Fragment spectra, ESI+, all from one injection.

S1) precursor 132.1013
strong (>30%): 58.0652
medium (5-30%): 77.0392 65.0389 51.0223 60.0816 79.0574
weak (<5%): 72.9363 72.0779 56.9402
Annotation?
Composition C6H14NO2+; not identified further. This scan alone may not settle the call. Retention time: 1.4 min.
Peak assignments: 65.0389: C5H5+ (CH9NO2 lost); 60.0816: C3H10N+ (C3H4O2 lost); 58.0652: C3H8N+ (C3H6O2 lost); 51.0223: C4H3+ (C2H11NO2 lost)

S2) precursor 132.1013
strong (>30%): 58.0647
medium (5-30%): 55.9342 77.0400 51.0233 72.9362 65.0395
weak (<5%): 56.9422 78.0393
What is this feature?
Likely formula C6H13NO2 ([M+H]+, ion C6H14NO2+). Retention time: 1.4 min.
Peak assignments: 65.0395: C5H5+ (CH9NO2 lost); 58.0647: C3H8N+ (C3H6O2 lost); 51.0233: C4H3+ (C2H11NO2 lost)

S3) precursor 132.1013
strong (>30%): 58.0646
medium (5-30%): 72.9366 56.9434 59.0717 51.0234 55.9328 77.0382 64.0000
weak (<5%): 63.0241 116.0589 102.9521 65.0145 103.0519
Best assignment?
Likely formula C6H13NO2 ([M+H]+, ion C6H14NO2+). Likely class: Carboxylic acids and derivatives. Retention time: 1.4 min.
Peak assignments: 63.0241: C5H3+ (CH11NO2 lost); 58.0646: C3H8N+ (C3H6O2 lost); 51.0234: C4H3+ (C2H11NO2 lost)

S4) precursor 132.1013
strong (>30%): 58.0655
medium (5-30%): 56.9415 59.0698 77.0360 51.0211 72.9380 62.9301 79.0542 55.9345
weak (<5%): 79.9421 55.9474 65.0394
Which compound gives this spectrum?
Likely formula C6H13NO2 ([M+H]+, ion C6H14NO2+). Retention time: 1.4 min.
Peak assignments: 79.0542: C6H7+ (2 H2O + NH3 lost); 65.0394: C5H5+ (CH9NO2 lost); 58.0655: C3H8N+ (C3H6O2 lost)

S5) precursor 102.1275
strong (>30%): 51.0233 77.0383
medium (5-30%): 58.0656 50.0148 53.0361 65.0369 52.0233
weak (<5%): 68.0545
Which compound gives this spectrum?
Composition C6H16N+; not identified further. This scan alone may not settle the call. Retention time: 1.5 min.

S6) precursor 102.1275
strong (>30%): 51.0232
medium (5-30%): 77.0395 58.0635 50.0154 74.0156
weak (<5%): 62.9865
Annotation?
Composition C6H16N+; not identified further. This scan alone may not settle the call. Retention time: 1.5 min.

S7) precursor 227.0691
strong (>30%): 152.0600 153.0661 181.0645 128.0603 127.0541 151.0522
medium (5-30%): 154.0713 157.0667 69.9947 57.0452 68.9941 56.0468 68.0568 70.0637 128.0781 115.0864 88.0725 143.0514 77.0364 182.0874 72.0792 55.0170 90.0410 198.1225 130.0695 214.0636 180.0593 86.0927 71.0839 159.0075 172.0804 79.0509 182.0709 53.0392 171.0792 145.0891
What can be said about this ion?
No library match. Formula: undetermined. Precursor loses CH2O2 to 181.0645. Low-mass fragments fit 127.0541 C10H7+, 115.0864 C5H11N2O+, 72.0792 C4H10N+, 70.0637 C4H8N+, 57.0452 C2H5N2+, 55.0170 C3H3O+, 53.0392 C4H5+. Retention time: 1.5 min.

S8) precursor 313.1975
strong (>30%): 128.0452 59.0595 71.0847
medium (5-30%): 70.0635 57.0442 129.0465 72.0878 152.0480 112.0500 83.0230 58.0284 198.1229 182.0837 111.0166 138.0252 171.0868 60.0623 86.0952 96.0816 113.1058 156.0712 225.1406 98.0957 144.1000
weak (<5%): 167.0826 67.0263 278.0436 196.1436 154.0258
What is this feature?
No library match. Formula: undetermined. Low-mass fragments fit 113.1058 C6H13N2+, 98.0957 C6H12N+, 96.0816 C6H10N+, 86.0952 C5H12N+, 83.0230 C3H3N2O+, 71.0847 C5H11+, 59.0595 C2H7N2+, 58.0284 C2H4NO+, 57.0442 C2H5N2+. Retention time: 1.5 min.

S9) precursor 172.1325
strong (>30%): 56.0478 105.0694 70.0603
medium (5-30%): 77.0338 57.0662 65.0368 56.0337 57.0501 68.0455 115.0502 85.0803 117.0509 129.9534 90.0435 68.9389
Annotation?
Composition C9H18NO2+; not identified further. Much of the strong signal is not assigned to this ion. Retention time: 1.5 min.

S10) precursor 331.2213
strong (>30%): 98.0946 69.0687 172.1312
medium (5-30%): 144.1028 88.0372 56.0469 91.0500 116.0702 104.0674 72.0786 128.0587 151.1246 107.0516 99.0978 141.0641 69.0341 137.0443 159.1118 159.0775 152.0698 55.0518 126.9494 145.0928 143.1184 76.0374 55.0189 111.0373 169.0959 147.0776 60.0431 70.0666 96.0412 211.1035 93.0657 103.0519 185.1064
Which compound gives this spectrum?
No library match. Formula: undetermined. Low-mass fragments fit 144.1028 C7H14NO2+, 116.0702 C5H10NO2+, 69.0687 C5H9+, 60.0431 C2H6NO+, 55.0189 C3H3O+. Retention time: 1.5 min.

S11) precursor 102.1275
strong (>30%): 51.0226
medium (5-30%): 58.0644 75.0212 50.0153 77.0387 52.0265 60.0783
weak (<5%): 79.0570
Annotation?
Likely formula C6H15N ([M+H]+, ion C6H16N+). Retention time: 1.5 min.

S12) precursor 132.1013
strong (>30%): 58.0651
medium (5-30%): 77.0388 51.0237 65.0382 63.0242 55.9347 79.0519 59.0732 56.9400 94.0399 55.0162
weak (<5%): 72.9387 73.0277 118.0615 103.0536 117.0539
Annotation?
Likely formula C6H13NO2 ([M+H]+, ion C6H14NO2+). Retention time: 1.5 min.
Peak assignments: 73.0277: C3H5O2+ (C3H9N lost); 65.0382: C5H5+ (CH9NO2 lost); 63.0242: C5H3+ (CH11NO2 lost); 58.0651: C3H8N+ (C3H6O2 lost); 51.0237: C4H3+ (C2H11NO2 lost)
Candidates, with the chance of each: Alanine betaine, CC(C(=O)[O-])[N+](C)(C)C as [M+H]+, p=0.31; (2-methoxy-2-oxoethyl)-trimethylazanium, COC(=O)C[N+](C)(C)C as [M]+, p=0.07; Beta-alanine betaine, C[N+](C)(C)CCC(=O)[O-] as [M+H]+, p=0.04; (3-hydroxy-2-oxopropyl)-trimethylazanium, C[N+](C)(C)CC(=O)CO as [M]+, p=0.04; none of these, p=0.54

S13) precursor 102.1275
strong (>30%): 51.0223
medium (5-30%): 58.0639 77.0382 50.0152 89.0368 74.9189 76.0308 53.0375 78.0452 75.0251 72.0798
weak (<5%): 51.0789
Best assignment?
Likely formula C6H15N ([M+H]+, ion C6H16N+). Retention time: 1.6 min.

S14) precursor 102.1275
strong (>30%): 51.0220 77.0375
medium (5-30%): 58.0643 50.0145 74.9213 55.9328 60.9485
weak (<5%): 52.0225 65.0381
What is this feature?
Composition C6H16N+; not identified further. This scan alone may not settle the call. Retention time: 1.6 min.

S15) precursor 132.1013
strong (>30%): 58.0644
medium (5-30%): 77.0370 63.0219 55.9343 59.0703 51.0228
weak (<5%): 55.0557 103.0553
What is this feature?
Composition C6H14NO2+; not identified further. This scan alone may not settle the call. Retention time: 1.6 min.
Peak assignments: 63.0219: C5H3+ (CH11NO2 lost); 58.0644: C3H8N+ (C3H6O2 lost); 51.0228: C4H3+ (C2H11NO2 lost)

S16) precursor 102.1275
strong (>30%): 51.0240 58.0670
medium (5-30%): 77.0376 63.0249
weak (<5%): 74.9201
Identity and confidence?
Composition C6H16N+; not identified further. This scan alone may not settle the call. Retention time: 1.6 min.

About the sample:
Study organism: Marine sponges, algae and tunicates
Study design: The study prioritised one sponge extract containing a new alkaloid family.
Preparation in this study: Ethanol extracts partitioned with n-BuOH, analysed by UPLC-QTOF-MS/MS (Agilent 6545); pure compounds run as authentic standards.
Sample: extract: n-BuOH partition of EtOH extract; material: marine sponge n-BuOH extract; method: UPLC-QTOF MS/MS, Agilent 6545
Dataset: Marine Specimens Lab
